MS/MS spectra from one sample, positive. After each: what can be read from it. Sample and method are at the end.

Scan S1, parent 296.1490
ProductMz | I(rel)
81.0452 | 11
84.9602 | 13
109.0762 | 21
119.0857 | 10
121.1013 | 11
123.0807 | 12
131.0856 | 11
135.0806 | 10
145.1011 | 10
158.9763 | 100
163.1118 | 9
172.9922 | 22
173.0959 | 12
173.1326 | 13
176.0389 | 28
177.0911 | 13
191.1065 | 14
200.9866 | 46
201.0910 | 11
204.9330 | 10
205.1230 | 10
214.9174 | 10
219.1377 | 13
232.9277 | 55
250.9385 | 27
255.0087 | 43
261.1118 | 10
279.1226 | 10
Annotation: Likely formula C15H18O5 ([M+NH4]+, ion C15H22NO5+). Much of the strong signal is not assigned to this ion. RT = 866 s

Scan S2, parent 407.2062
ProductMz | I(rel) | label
81.0704 | 45 | C6H9+
93.0703 | 47 | C7H9+
95.0859 | 52 | C7H11+
107.0858 | 66 | C8H11+
109.0650 | 48 | C7H9O+
109.1013 | 48 | C8H13+
119.0858 | 57 | C9H11+
121.1014 | 55 | 
123.0807 | 47 | 
133.1009 | 45 | 
135.0803 | 53 | 
145.1012 | 45 | 
147.1167 | 37 | C11H15+
149.0959 | 35 | 
159.1169 | 47 | 
161.0962 | 36 | 
165.0911 | 36 | C10H13O2+
171.1166 | 38 | C13H15+
175.1112 | 35 | C12H15O+
187.1120 | 35 | C13H15O+
269.1540 | 39 | C18H21O2+
297.1487 | 36 | C19H21O3+
315.1596 | 37 | C19H23O4+ loss of C3H8O3
329.1746 | 41 | C20H25O4+ loss of C2H6O3
371.2223 | 40 | 
375.1788 | 40 | 
389.1908 | 37 | 
407.2053 | 100 | C22H31O7+ (precursor)
Annotation: Likely formula C22H30O7 ([M+H]+, ion C22H31O7+). Class: Prenol lipids. RT = 551 s

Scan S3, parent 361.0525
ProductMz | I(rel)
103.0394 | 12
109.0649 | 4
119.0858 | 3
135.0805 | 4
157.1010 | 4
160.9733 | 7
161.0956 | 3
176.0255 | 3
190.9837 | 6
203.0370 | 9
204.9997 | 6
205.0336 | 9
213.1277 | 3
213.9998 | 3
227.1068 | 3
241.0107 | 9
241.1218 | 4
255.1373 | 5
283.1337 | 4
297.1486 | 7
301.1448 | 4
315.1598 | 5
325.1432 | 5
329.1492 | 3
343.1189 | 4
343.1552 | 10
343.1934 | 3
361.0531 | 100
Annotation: Tentative composition C15H17Cl2N2O4+. What was isolated is the M+2 isotope of that ion. RT = 342 s

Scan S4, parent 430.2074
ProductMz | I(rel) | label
87.0446 | 100 | C4H7O2+
89.0602 | 19 | C4H9O2+
99.0445 | 21 | C5H7O2+
109.0650 | 15 | C7H9O+
119.0859 | 13 | C9H11+
123.0806 | 13 | 
135.0806 | 14 | 
139.0757 | 13 | C8H11O2+
149.0961 | 14 | 
165.0909 | 16 | C10H13O2+
173.0963 | 13 | 
191.1067 | 14 | C12H15O2+
201.0909 | 14 | C13H13O2+
307.1175 | 15 | 
317.1388 | 14 | C18H21O5+
331.1172 | 13 | C18H19O6+ loss of C2H13NO3
331.1540 | 21 | C19H23O5+ loss of CH9NO4
335.1169 | 13 | 
335.1457 | 14 | 
349.1274 | 37 | C18H21O7+ loss of C2H11NO2
349.1653 | 26 | C19H25O6+ loss of CH7NO3
359.1487 | 24 | C20H23O6+ loss of H9NO3
367.1387 | 38 | C18H23O8+ loss of C2H9NO
377.1218 | 31 | 
377.1599 | 40 | C20H25O7+ loss of 2 H2O + NH3
395.1326 | 55 | 
395.1708 | 46 | C20H27O8+ loss of H2O + NH3
413.1381 | 30 | 
Annotation: Likely formula C20H28O9 ([M+NH4]+, ion C20H32NO9+). RT = 276 s.
Structure candidates for C20H28O9 [M+NH4]+, most likely first: COC1C2OC(=O)C(C2(O)C(C)C)C2(O)C3OC3C3(CC(C(C)O)C(=O)O3)C12C (in silico): 0.06 | COC1C(O)C2C(=C3C(O)C(O)C4(CC(C(C)O)C(=O)O4)C31C)C(=O)OC2(C)C: 0.04 | other: 0.90

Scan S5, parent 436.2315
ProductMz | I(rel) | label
95.0859 | 29 | C7H11+
107.0858 | 34 | C8H11+
109.0649 | 29 | C7H9O+
119.0856 | 34 | C9H11+
121.1013 | 32 | 
123.0806 | 34 | 
133.1012 | 35 | 
135.0804 | 31 | 
149.0961 | 34 | 
161.0960 | 30 | 
173.0960 | 29 | 
297.1486 | 40 | 
325.1431 | 29 | C20H21O4+
329.1745 | 31 | C20H25O4+
343.1538 | 53 | C20H23O5+ loss of C3H11NO2
343.1910 | 37 | C21H27O4+ loss of C2H7NO3
357.1690 | 46 | C21H25O5+ loss of C2H9NO2
357.2065 | 42 | C22H29O4+ loss of CH5NO3
361.1646 | 35 | C20H25O6+ loss of C3H9NO
371.1466 | 33 | 
375.1801 | 65 | C21H27O6+ loss of C2H7NO
385.1622 | 40 | 
385.2017 | 61 | 
389.1566 | 48 | 
403.1741 | 100 | 
403.2129 | 75 | 
421.1815 | 96 | 
421.2271 | 29 | 
Annotation: Likely formula C23H30O7 ([M+NH4]+, ion C23H34NO7+). A better scan would help confirm this. RT = 455 s

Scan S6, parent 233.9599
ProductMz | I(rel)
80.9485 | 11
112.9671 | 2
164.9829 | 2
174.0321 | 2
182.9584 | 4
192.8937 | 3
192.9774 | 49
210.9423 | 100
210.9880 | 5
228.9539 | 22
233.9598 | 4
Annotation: Reads as inorganic or metal-containing ion. RT = 43 s

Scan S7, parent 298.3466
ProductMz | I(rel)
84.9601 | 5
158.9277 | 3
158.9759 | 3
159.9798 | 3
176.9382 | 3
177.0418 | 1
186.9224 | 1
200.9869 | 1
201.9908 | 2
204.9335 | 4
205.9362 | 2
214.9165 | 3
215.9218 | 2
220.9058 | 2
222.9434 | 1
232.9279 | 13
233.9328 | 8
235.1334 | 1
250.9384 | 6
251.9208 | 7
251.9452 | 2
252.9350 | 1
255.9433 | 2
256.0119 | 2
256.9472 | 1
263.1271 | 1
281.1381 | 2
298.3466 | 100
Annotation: Tentative composition C20H44N+. RT = 786 s

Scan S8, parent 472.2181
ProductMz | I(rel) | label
95.0496 | 33 | C6H7O+
107.0860 | 37 | C8H11+
109.0653 | 45 | C7H9O+
123.0807 | 42 | 
125.0600 | 36 | C7H9O2+
133.1013 | 31 | 
135.0805 | 44 | 
137.0959 | 31 | C9H13O+
147.0805 | 31 | C10H11O+
149.0963 | 33 | 
151.0755 | 32 | C9H11O2+
161.0958 | 33 | 
163.0760 | 35 | C10H11O2+
165.0911 | 42 | C10H13O2+
175.1115 | 34 | C12H15O+
177.0912 | 39 | C11H13O2+
191.1069 | 32 | C12H15O2+
331.1544 | 32 | C19H23O5+
359.1485 | 39 | C20H23O6+
377.1606 | 46 | C20H25O7+ loss of C2H9NO3
391.1376 | 31 | 
391.1792 | 54 | 
405.1535 | 41 | C21H25O8+ loss of CH9NO2
409.1952 | 40 | 
419.1648 | 74 | 
419.2108 | 30 | 
437.1839 | 100 | 
455.2009 | 30 | 
Annotation: Tentative composition C22H34NO10+. This ion alone may not settle the call. RT = 357 s

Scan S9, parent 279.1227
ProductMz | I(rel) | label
80.9485 | 100 | 
119.0855 | 18 | C9H11+
131.0855 | 18 | C10H11+
133.1011 | 16 | 
145.1013 | 23 | 
149.0233 | 15 | C8H5O3+
159.0802 | 18 | C11H11O+
159.1170 | 19 | 
173.0962 | 28 | 
173.1320 | 24 | C13H17+
175.1116 | 16 | C12H15O+
177.0909 | 22 | C11H13O2+
187.1121 | 17 | C13H15O+ loss of C2H4O4
191.1063 | 23 | C12H15O2+ loss of C3H4O3
201.0914 | 15 | C13H13O2+ loss of C2H6O3
201.1267 | 17 | C14H17O+ loss of CH2O4
205.1224 | 17 | C13H17O2+ loss of C2H2O3
215.1070 | 27 | C14H15O2+ loss of CH2O2 + H2O
215.1438 | 17 | 
219.0565 | 16 | 
219.1012 | 21 | C13H15O3+ loss of C2H4O2
219.1380 | 28 | 
233.1170 | 32 | C14H17O3+ loss of CH2O2
233.1534 | 27 | 
243.1374 | 21 | 
261.1109 | 22 | 
261.1491 | 39 | 
279.1252 | 30 | C15H19O5+ (precursor)
Annotation: The ion is C15H19O5+. RT = 30 s

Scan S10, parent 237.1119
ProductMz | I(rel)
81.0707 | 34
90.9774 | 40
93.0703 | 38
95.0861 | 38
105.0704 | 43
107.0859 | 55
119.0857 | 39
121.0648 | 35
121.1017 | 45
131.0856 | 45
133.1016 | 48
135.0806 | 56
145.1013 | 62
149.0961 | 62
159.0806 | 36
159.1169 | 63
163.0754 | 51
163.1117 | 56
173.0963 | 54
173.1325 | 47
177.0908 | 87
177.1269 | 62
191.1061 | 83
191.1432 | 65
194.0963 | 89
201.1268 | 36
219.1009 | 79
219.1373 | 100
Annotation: Precursor loses H2O to 219.1009, CH2O2 to 191.1061, C2H4O2 to 177.0908, C2H2O3 to 163.1117. Fragments with one fitting formula: 163.1117 C11H15O+, 131.0856 C10H11+, 121.0648 C8H9O+, 119.0857 C9H11+, 107.0859 C8H11+, 105.0704 C8H9+, 95.0861 C7H11+, 93.0703 C7H9+. No confident formula. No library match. RT = 841 s

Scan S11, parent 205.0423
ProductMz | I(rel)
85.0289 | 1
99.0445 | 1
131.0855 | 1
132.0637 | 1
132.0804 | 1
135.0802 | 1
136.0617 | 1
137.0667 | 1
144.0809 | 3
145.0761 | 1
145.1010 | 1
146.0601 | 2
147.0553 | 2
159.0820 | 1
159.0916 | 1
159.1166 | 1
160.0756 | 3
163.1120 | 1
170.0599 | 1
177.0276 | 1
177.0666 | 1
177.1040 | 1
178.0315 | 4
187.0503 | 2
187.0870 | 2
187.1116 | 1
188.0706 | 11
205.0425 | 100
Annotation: Precursor loses HCN to 178.0315. Fragments with one fitting formula: 145.0761 C9H9N2+. No confident formula. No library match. RT = 209 s

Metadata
Source given for the study: environmental samples
Acquired on: Q Exactive
Preparation in this study: Seawater solid-phase extraction on PPL cartridges, analysed by untargeted LC-MS/MS on a Q Exactive.
Material: coastal sea water DOM
Extract: PPL solid-phase extraction
Project: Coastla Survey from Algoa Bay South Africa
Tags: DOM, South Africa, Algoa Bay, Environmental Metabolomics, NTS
